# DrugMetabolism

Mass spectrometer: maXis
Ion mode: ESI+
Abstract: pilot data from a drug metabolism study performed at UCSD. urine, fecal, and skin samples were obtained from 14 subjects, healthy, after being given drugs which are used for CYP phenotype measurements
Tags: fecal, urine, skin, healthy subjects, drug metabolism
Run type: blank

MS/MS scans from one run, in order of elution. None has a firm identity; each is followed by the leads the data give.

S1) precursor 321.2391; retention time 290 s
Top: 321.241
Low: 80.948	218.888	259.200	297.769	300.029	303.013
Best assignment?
Tentative composition C20H33O3+. This scan alone may not settle the call.

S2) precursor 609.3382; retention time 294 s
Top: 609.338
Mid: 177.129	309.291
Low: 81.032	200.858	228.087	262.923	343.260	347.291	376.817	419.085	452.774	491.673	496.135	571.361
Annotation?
Composition C34H50NaO8+; not identified further. Another ion of the same compound would help confirm this.

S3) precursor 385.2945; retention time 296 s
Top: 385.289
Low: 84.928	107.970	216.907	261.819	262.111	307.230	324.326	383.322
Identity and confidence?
Composition C20H42NaO5+; not identified further. Another ion of the same compound would help confirm this.

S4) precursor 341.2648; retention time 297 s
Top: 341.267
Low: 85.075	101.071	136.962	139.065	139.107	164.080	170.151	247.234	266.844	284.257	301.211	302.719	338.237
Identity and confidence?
Composition C18H38NaO4+; not identified further. Another ion of the same compound would help confirm this.

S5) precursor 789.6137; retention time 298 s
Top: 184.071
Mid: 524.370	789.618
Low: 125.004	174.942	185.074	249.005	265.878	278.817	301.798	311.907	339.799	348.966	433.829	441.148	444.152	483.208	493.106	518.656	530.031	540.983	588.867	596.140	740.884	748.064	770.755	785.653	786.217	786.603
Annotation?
Tentative composition C43H86N2O8P+.
Peak assignments: 174.942 C4O6P+; 184.071 C5H15NO4P+; 524.370 C26H55NO7P+

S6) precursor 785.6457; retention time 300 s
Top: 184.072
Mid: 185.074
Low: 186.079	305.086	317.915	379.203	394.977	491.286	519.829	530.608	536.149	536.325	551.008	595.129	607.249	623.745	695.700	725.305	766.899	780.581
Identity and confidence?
Likely the lipid SM 40:2;O2 (C45H89N2O6P, [M+H]+). This scan alone may not settle the call. Confidence 0.76.
Peak assignments: 184.072 C5H15NO4P+

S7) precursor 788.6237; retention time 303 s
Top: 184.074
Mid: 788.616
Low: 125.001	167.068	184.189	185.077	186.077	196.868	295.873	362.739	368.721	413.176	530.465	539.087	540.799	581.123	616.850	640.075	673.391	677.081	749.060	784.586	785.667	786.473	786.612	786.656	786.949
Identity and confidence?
A weak lead: PC 36:1, C44H86NO8P, [M+H]+. This scan alone may not settle the call. Confidence 0.64.
Peak assignments: 167.068 C9H11O3+; 530.465 C31H65NO3P+; 788.616 C44H87NO8P+ precursor

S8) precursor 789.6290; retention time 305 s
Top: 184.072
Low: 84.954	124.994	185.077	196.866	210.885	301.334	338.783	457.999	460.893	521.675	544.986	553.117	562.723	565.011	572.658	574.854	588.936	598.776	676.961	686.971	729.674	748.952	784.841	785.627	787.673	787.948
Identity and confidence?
A weak lead: SM 42:5;O2, C47H87N2O6P, [M+H-H2O]+. Confidence 0.58.
Peak assignments: 184.072 C5H15NO4P+
